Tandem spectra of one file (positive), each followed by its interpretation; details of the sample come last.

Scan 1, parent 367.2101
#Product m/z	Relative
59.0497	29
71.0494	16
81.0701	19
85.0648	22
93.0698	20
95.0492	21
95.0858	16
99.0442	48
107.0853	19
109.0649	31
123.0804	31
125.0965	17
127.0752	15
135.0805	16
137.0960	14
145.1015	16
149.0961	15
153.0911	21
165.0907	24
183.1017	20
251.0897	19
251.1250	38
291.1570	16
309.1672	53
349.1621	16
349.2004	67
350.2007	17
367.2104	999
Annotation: A weak lead: FA 18:2;O4, C18H32O6, [M+Na]+. RT = 2.3 min.
Fragment ions: m/z 59.0497 C3H7O+; m/z 71.0494 C4H7O+; m/z 81.0701 C6H9+; m/z 85.0648 C5H9O+; m/z 93.0698 C7H9+; m/z 95.0492 C6H7O+; m/z 95.0858 C7H11+; m/z 99.0442 C5H7O2+; m/z 107.0853 C8H11+; m/z 109.0649 C7H9O+; m/z 123.0804 C8H11O+; m/z 125.0965 C8H13O+; m/z 127.0752 C7H11O2+; m/z 135.0805 C9H11O+; m/z 137.0960 C9H13O+; m/z 145.1015 C11H13+; m/z 149.0961 C10H13O+; m/z 153.0911 C9H13O2+; m/z 165.0907 C10H13O2+; m/z 183.1017 C10H15O3+ loss of C8H17NaO3; m/z 251.0897 C11H16NaO5+ loss of C7H16O; m/z 251.1250 C12H20NaO4+ loss of C6H12O2; m/z 291.1570 C15H24NaO4+ loss of C3H8O2; m/z 309.1672 C15H26NaO5+ loss of C3H6O; m/z 349.2004 C18H30NaO5+ loss of H2O; m/z 367.2104 precursor

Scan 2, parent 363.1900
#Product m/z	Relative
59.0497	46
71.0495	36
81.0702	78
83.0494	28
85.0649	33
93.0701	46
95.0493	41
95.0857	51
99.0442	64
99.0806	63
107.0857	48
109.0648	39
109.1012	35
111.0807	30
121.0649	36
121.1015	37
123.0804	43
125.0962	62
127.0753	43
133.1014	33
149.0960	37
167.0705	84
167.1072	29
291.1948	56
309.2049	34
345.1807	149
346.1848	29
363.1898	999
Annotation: Ion formula probably C19H27N2O5+. This scan alone may not settle the call. RT = 2.3 min.
Fragment ions: m/z 59.0497 C3H7O+; m/z 71.0495 C4H7O+; m/z 81.0702 C6H9+; m/z 83.0494 C5H7O+; m/z 85.0649 C5H9O+; m/z 93.0701 C7H9+; m/z 95.0493 C6H7O+; m/z 95.0857 C7H11+; m/z 99.0442 C5H7O2+; m/z 99.0806 C6H11O+; m/z 107.0857 C8H11+; m/z 109.0648 C7H9O+; m/z 109.1012 C8H13+; m/z 111.0807 C7H11O+; m/z 121.0649 C8H9O+; m/z 121.1015 C9H13+; m/z 123.0804 C8H11O+; m/z 125.0962 C8H13O+; m/z 127.0753 C7H11O2+; m/z 133.1014 C10H13+; m/z 149.0960 C10H13O+; m/z 167.0705 C9H11O3+ loss of C10H16N2O2; m/z 167.1072 C10H15O2+ loss of C9H12N2O3; m/z 291.1948 C18H27O3+ loss of CN2O2; m/z 345.1807 C19H25N2O4+ loss of H2O; m/z 363.1898 precursor

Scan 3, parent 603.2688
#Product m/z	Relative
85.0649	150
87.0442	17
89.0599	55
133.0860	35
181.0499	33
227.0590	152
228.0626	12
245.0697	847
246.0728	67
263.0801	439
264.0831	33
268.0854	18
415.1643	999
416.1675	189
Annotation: Small ions: 89.0599 C4H9O2+. Tentative formulas, best first: C32H40N2NaO8+ (score 0.12, explains 100%). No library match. RT = 2.4 min

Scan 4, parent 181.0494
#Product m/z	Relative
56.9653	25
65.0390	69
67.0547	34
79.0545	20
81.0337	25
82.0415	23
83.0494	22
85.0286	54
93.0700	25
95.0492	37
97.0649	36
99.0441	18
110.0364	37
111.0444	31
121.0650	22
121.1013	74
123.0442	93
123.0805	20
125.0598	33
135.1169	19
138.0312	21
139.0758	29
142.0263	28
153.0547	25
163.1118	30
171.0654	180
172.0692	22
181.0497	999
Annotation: [M+H-H2O]+ of C9H10O5; best candidate, uncertain: Syringic acid, COc1cc(C(=O)O)cc(OC)c1O. RT = 2.4 min.
Structure candidates for C9H10O5 [M+H-H2O]+, most likely first: Syringic acid, COc1cc(C(=O)O)cc(OC)c1O, p=0.56; 3-Hydroxy-4,5-dimethoxybenzoic acid, COc1cc(C(=O)O)cc(O)c1OC, p=0.05; other, p=0.39
Fragment ions: m/z 65.0390 C5H5+ loss of C4H4O4; m/z 67.0547 C5H7+ loss of C4H2O4; m/z 79.0545 C6H7+ loss of C3H2O4; m/z 81.0337 C5H5O+ loss of C4H4O3; m/z 83.0494 C5H7O+ loss of C4H2O3; m/z 85.0286 C4H5O2+ loss of C5H4O2; m/z 93.0700 C7H9+ loss of C2O4; m/z 95.0492 C6H7O+ loss of C3H2O3; m/z 97.0649 C6H9O+ loss of C3O3; m/z 99.0441 C5H7O2+ loss of C4H2O2; m/z 110.0364 C6H6O2+•; m/z 111.0444 C6H7O2+ loss of C3H2O2; m/z 123.0442 C7H7O2+ loss of C2H2O2; m/z 125.0598 C7H9O2+ loss of C2O2; m/z 138.0312 C7H6O3+•; m/z 142.0263 C6H6O4+•; m/z 153.0547 C8H9O3+ loss of CO; m/z 181.0497 precursor

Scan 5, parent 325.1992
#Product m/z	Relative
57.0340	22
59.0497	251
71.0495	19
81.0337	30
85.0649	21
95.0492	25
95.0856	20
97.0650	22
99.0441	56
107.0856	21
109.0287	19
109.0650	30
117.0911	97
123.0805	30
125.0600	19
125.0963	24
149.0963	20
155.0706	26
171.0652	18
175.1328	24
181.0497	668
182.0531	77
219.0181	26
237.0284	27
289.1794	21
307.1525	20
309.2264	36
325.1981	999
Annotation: Tentative formulas, best first: C18H29O5+ (score 0.72, explains 83%). If C18H29O5+: assigned ions: 181.0497 C9H9O4+, 123.0805 C8H11O+, 117.0911 C6H13O2+, 109.0650 C7H9O+, 99.0441 C5H7O2+, 81.0337 C5H5O+, 59.0497 C3H7O+. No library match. RT = 2.4 min

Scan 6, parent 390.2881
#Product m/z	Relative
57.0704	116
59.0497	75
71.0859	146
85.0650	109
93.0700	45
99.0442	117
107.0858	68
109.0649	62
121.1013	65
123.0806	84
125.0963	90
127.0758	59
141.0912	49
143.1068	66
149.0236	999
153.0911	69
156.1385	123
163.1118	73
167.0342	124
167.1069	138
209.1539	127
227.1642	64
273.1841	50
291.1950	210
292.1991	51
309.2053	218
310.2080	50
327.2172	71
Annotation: Small ions: 127.0758 C7H11O2+, 121.1013 C9H13+, 107.0858 C8H11+, 71.0859 C5H11+, 59.0497 C3H7O+, 57.0704 C4H9+. No formula scored well. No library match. RT = 2.4 min

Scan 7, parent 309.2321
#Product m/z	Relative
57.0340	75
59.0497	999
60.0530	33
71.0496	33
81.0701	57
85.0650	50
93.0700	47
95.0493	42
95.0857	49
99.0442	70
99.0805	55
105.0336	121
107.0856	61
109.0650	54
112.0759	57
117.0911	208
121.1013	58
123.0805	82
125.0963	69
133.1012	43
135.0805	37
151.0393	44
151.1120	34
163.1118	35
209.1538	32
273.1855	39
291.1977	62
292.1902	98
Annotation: Small ions: 121.1013 C9H13+, 107.0856 C8H11+, 81.0701 C6H9+, 59.0497 C3H7O+, 57.0340 C3H5O+. No formula scored well. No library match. RT = 2.4 min

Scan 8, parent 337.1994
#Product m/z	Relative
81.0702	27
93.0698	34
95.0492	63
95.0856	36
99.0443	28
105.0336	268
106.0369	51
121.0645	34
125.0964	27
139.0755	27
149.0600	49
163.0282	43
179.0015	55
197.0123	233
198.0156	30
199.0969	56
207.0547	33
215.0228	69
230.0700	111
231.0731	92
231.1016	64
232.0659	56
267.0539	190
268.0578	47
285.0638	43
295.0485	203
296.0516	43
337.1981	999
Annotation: Small ions: 95.0856 C7H11+, 93.0698 C7H9+, 81.0702 C6H9+. No formula scored well. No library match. RT = 2.4 min

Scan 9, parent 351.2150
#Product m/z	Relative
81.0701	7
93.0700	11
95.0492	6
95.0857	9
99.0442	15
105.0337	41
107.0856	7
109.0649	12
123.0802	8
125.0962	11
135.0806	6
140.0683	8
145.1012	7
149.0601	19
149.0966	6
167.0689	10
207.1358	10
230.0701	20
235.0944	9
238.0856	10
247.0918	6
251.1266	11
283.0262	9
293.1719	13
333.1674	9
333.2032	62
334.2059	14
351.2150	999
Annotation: Ion formula probably C18H32NaO5+. RT = 2.5 min.
Fragment ions: m/z 81.0701 C6H9+; m/z 93.0700 C7H9+; m/z 95.0492 C6H7O+; m/z 95.0857 C7H11+; m/z 99.0442 C5H7O2+; m/z 105.0337 C7H5O+; m/z 107.0856 C8H11+; m/z 109.0649 C7H9O+; m/z 123.0802 C8H11O+; m/z 125.0962 C8H13O+; m/z 135.0806 C9H11O+; m/z 145.1012 C11H13+; m/z 149.0601 C9H9O2+; m/z 149.0966 C10H13O+; m/z 167.0689 C7H12NaO3+ loss of C11H20O2; m/z 207.1358 C11H20NaO2+ loss of C7H12O3; m/z 235.0944 C11H16NaO4+ loss of C7H16O; m/z 251.1266 C12H20NaO4+ loss of C6H12O; m/z 293.1719 C15H26NaO4+ loss of C3H6O; m/z 333.2032 C18H30NaO4+ loss of H2O; m/z 351.2150 precursor

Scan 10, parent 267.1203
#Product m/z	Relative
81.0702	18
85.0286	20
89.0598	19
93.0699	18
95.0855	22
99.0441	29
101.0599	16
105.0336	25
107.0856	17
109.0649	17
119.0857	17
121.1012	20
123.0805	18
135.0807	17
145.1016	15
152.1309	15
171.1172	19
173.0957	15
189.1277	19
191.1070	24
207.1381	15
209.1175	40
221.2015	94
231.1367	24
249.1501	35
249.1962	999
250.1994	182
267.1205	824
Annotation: Ion formula probably C12H20NaO5+. This scan alone may not settle the call. RT = 2.5 min

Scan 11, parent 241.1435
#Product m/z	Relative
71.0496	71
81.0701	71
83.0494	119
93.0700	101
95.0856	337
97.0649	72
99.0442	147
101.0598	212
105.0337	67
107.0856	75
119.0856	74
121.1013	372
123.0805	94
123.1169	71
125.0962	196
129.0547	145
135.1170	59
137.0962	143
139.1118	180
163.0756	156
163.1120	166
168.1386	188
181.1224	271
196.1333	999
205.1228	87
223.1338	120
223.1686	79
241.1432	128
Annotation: Ion formula probably C13H21O4+. RT = 2.5 min.
Structure candidates for C13H20O4 [M+H]+, most likely first: bis(prop-2-enyl) heptanedioate, C=CCOC(=O)CCCCCC(=O)OCC=C, p=0.04; C#CCOC(=O)CCCCCCCCC(=O)O (in silico), p=0.03; 9-acetyloxynona-2,7-dienyl acetate, CC(=O)OCC=CCCCC=CCOC(C)=O, p=0.03; other, p=0.90
Fragment ions: m/z 71.0496 C4H7O+ loss of C9H14O3; m/z 81.0701 C6H9+ loss of C7H12O4; m/z 83.0494 C5H7O+ loss of C8H14O3; m/z 93.0700 C7H9+ loss of C6H12O4; m/z 95.0856 C7H11+ loss of C6H10O4; m/z 97.0649 C6H9O+ loss of C7H12O3; m/z 99.0442 C5H7O2+ loss of C8H14O2; m/z 101.0598 C5H9O2+ loss of C8H12O2; m/z 105.0337 C7H5O+ loss of C6H16O3; m/z 107.0856 C8H11+ loss of C5H10O4; m/z 119.0856 C9H11+ loss of C4H10O4; m/z 121.1013 C9H13+ loss of C4H8O4; m/z 123.0805 C8H11O+ loss of C5H10O3; m/z 123.1169 C9H15+ loss of C4H6O4; m/z 125.0962 C8H13O+ loss of C5H8O3; m/z 129.0547 C6H9O3+ loss of C7H12O; m/z 135.1170 C10H15+ loss of C3H6O4; m/z 137.0962 C9H13O+ loss of C4H8O3; m/z 139.1118 C9H15O+ loss of C4H6O3; m/z 163.0756 C10H11O2+ loss of C3H10O2; m/z 163.1120 C11H15O+ loss of C2H6O3; m/z 181.1224 C11H17O2+ loss of C2H4O2; m/z 205.1228 C13H17O2+ loss of 2 H2O; m/z 223.1338 C13H19O3+ loss of H2O; m/z 241.1432 precursor

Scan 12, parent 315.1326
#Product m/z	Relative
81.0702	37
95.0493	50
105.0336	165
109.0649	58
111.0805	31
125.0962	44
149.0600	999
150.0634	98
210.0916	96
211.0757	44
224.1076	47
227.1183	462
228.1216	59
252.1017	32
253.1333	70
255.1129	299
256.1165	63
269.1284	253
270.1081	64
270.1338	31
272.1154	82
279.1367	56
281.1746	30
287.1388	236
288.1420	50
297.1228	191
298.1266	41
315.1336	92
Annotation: Likely metal adduct ion. RT = 2.5 min

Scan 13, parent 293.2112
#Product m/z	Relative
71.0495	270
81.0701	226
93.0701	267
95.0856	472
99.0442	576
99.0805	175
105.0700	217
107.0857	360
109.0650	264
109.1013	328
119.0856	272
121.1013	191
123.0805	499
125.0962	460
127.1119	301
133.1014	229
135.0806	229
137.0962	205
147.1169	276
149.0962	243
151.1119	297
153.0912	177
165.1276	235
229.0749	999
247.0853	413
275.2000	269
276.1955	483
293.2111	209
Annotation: Composition C18H29O3+; not identified further. RT = 2.5 min.
Fragment ions: m/z 71.0495 C4H7O+; m/z 81.0701 C6H9+; m/z 93.0701 C7H9+; m/z 95.0856 C7H11+ loss of C11H18O3; m/z 99.0442 C5H7O2+ loss of C13H22O; m/z 99.0805 C6H11O+ loss of C12H18O2; m/z 105.0700 C8H9+ loss of C10H20O3; m/z 107.0857 C8H11+ loss of C10H18O3; m/z 109.0650 C7H9O+ loss of C11H20O2; m/z 109.1013 C8H13+ loss of C10H16O3; m/z 119.0856 C9H11+ loss of C9H18O3; m/z 121.1013 C9H13+ loss of C9H16O3; m/z 123.0805 C8H11O+ loss of C10H18O2; m/z 125.0962 C8H13O+ loss of C10H16O2; m/z 127.1119 C8H15O+ loss of C10H14O2; m/z 133.1014 C10H13+ loss of C8H16O3; m/z 135.0806 C9H11O+ loss of C9H18O2; m/z 137.0962 C9H13O+ loss of C9H16O2; m/z 147.1169 C11H15+ loss of C7H14O3; m/z 149.0962 C10H13O+ loss of C8H16O2; m/z 151.1119 C10H15O+ loss of C8H14O2; m/z 153.0912 C9H13O2+ loss of C9H16O; m/z 165.1276 C11H17O+ loss of C7H12O2; m/z 275.2000 C18H27O2+ loss of H2O; m/z 293.2111 precursor

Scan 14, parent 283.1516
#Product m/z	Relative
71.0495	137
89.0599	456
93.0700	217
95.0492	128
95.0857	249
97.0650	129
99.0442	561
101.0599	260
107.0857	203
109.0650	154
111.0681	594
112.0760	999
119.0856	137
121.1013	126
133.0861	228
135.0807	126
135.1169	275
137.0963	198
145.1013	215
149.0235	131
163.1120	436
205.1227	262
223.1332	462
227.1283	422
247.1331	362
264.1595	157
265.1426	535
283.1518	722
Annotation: Small ions: 145.1013 C11H13+, 121.1013 C9H13+, 119.0856 C9H11+, 107.0857 C8H11+, 95.0857 C7H11+, 93.0700 C7H9+, 89.0599 C4H9O2+, 71.0495 C4H7O+. Possible markers: 89.0599 (polyethylene glycol unit). No formula scored well. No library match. RT = 2.5 min

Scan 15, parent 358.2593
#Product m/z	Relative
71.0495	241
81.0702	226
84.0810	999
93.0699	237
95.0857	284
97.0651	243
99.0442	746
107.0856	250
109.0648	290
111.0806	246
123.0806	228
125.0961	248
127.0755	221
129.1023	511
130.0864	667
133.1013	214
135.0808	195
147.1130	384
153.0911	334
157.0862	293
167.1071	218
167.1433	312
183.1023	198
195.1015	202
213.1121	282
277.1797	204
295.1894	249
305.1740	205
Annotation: Ion formula probably C19H36NO5+. RT = 2.5 min.
Fragment ions: m/z 71.0495 C4H7O+; m/z 81.0702 C6H9+; m/z 93.0699 C7H9+; m/z 95.0857 C7H11+; m/z 97.0651 C6H9O+; m/z 99.0442 C5H7O2+; m/z 107.0856 C8H11+; m/z 109.0648 C7H9O+; m/z 111.0806 C7H11O+; m/z 123.0806 C8H11O+; m/z 125.0961 C8H13O+; m/z 127.0755 C7H11O2+; m/z 133.1013 C10H13+; m/z 135.0808 C9H11O+; m/z 153.0911 C9H13O2+; m/z 157.0862 C8H13O3+; m/z 167.1071 C10H15O2+ loss of C9H21NO3; m/z 167.1433 C11H19O+ loss of C8H17NO4; m/z 183.1023 C10H15O3+ loss of C9H21NO2; m/z 195.1015 C11H15O3+ loss of C8H21NO2; m/z 213.1121 C11H17O4+ loss of C8H19NO; m/z 277.1797 C17H25O3+ loss of C2H11NO2; m/z 295.1894 C17H27O4+ loss of C2H9NO

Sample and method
Organism: Homo sapiens
MS platform: Q Exactive
Run details: material: feces; method: C18 reverse phase, positive ESI, Q Exactive; extract: ethanol-water (9:1); time: day 6
MassIVE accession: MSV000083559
